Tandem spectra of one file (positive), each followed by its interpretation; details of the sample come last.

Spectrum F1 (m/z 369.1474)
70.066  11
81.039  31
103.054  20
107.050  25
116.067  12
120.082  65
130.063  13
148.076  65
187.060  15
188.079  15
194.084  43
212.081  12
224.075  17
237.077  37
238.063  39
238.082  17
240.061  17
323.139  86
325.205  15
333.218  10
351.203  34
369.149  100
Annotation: Small ions: 120.082 C8H10N+, 107.050 C7H7O+, 103.054 C8H7+, 70.066 C4H8N+. Formula: undetermined. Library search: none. RT 12.2 min.

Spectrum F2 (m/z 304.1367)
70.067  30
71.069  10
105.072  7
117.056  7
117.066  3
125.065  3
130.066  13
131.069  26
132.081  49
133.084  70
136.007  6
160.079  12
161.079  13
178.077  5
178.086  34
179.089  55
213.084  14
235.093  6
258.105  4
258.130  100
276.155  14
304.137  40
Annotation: The ion is C16H19N2O4+. The selected precursor is its M+1 isotope peak. RT 12.3 min.

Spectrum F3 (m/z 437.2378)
69.067  18
70.065  13 = C4H8N+
74.065  25
84.046  10
86.096  98 = C5H12N+
101.078  5
120.077  52 = C3H10N3O2+
143.109  19
159.080  100 = C11H11O+
215.143  31 = C15H19O+
218.083  8
272.162  83
279.170  71 = C15H23N2O3+
391.143  31
419.143  22
419.196  33
419.229  16 = C21H31N4O5+ loss of H2O
437.243  33 = C21H33N4O6+ (precursor)
Annotation: Best ion formula, uncertain: C21H33N4O6+. RT 12.2 min.

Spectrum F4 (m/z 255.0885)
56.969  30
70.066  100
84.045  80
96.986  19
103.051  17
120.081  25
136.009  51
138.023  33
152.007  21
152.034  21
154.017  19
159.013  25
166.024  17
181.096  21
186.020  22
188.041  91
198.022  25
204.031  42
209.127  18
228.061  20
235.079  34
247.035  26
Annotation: Small ions: 120.081 C8H10N+, 84.045 C4H6NO+. Formula: undetermined. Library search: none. RT 12.3 min.

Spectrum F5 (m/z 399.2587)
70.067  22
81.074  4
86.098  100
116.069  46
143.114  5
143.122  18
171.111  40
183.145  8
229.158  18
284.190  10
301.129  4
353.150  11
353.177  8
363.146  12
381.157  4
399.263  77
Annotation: Best ion formula, uncertain: C19H35N4O5+. This spectrum alone may not be enough to confirm it. RT 12.1 min.

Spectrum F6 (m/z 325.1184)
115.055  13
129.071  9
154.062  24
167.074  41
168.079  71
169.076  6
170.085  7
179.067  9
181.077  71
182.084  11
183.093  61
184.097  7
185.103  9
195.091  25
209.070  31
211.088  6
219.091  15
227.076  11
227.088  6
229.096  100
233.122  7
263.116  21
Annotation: Small ions: 129.071 C10H9+, 115.055 C9H7+. Tentative formulas, best first: C18H17N2O4+, score 0.31. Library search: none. RT 12.2 min.

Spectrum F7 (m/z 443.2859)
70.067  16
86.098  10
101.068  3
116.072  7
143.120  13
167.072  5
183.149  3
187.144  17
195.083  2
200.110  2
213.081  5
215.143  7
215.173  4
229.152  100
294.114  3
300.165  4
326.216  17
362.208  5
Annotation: The ion is C21H39N4O6+. This scan alone may not settle the call. Much of the strong signal is not assigned to this ion. RT 12.2 min.

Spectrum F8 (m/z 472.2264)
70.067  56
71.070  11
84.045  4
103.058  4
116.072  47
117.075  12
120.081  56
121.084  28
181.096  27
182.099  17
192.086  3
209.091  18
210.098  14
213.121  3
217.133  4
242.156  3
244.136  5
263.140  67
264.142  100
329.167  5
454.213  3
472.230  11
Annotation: C24H31N4O6+; most likely C24H30N4O6 as [M+H]+. No structure assigned. The selected precursor is its M+1 isotope peak. RT 12.2 min.

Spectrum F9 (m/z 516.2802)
70.069  12
116.071  11 = C5H10NO2+
120.081  21 = C8H10N+
137.060  17 = C8H9O2+
181.098  14 = C9H13N2O2+
209.087  15
243.099  3
250.091  3
263.137  100
265.080  8
272.090  7
279.042  4
285.107  6
297.106  22 = C11H15N5O5+•
369.119  4
373.136  4
433.164  11
453.219  3
471.218  23
471.243  13
496.160  13
498.189  4
Annotation: Best ion formula, uncertain: C26H38N5O6+. This ion alone may not settle the call. RT 12.2 min.

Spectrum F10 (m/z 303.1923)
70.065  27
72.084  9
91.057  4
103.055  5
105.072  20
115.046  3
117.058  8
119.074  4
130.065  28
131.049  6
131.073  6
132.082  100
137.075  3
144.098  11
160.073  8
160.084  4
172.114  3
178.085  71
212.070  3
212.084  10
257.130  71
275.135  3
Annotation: Small ions: 103.055 C8H7+, 70.065 C4H8N+. Formula: undetermined. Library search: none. RT 12.2 min.

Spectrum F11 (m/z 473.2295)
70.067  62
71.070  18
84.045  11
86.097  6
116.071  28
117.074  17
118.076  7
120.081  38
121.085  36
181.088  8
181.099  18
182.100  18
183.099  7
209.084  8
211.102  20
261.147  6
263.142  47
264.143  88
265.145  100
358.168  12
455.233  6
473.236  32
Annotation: C24H31N4O6+; most likely C24H30N4O6 as [M+H]+. No structure assigned. The selected precursor is its M+2 isotope peak. RT 12.2 min.

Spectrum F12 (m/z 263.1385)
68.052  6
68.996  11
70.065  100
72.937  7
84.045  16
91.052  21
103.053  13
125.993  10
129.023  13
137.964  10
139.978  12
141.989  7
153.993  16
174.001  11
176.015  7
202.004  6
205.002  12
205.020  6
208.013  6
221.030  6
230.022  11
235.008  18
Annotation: C14H19N2O3+; most likely C14H18N2O3 as [M+H]+. No structure assigned. Much of the strong signal is not assigned to this ion. RT 12.2 min.

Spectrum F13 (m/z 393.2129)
86.100  10
103.056  12
115.057  10
120.080  100 = C8H10N+
141.101  7 = C7H13N2O+
143.115  7
144.077  7 = C5H10N3O2+
166.083  13 = C4H12N3O4+
175.085  11
187.110  12 = C11H13N3+•
212.097  18
217.094  52 = C7H13N4O4+
223.118  18 = C10H15N4O2+
228.070  14
229.119  11 = C10H17N2O4+
234.114  7 = C13H16NO3+
245.090  26 = C8H13N4O5+
246.151  10
262.121  28
311.168  11
330.186  23
376.186  15 = C19H26N3O5+ loss of NH3
Annotation: C19H29N4O5+; most likely C19H28N4O5 as [M+H]+. No structure assigned. RT 12.2 min.
Structure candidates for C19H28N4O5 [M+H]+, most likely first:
- Phe-Asn-Ile, CCC(C)C(NC(=O)C(CC(N)=O)NC(=O)C(N)Cc1ccccc1)C(=O)O, p=0.20
- Phe-Asn-Leu, CC(C)CC(NC(=O)C(CC(N)=O)NC(=O)C(N)Cc1ccccc1)C(=O)O, p=0.09
- Asn-Phe-Leu, CC(C)CC(NC(=O)C(Cc1ccccc1)NC(=O)C(N)CC(N)=O)C(=O)O, p=0.05
- none of these, p=0.66

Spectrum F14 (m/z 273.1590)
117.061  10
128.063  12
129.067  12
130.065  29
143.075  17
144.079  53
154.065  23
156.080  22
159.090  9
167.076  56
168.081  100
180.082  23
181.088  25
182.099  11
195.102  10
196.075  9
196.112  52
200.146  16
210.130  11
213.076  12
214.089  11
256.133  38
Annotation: Mass differences fit NH3 to 256.133. Small ions: 130.065 C9H8N+. Formula: undetermined. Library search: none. RT 12.3 min.

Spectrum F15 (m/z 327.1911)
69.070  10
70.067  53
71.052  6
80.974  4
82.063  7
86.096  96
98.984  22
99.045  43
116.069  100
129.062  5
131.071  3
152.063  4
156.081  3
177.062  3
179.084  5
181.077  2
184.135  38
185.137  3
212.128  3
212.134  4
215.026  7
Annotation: Small ions: 86.096 C5H12N+, 69.070 C5H9+. Formula: undetermined. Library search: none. RT 12.2 min.

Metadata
Source given for the study: vinegar
Instrument: Agilent 5977B,  TripleTOF5600
Material: commercial vinegar
Study: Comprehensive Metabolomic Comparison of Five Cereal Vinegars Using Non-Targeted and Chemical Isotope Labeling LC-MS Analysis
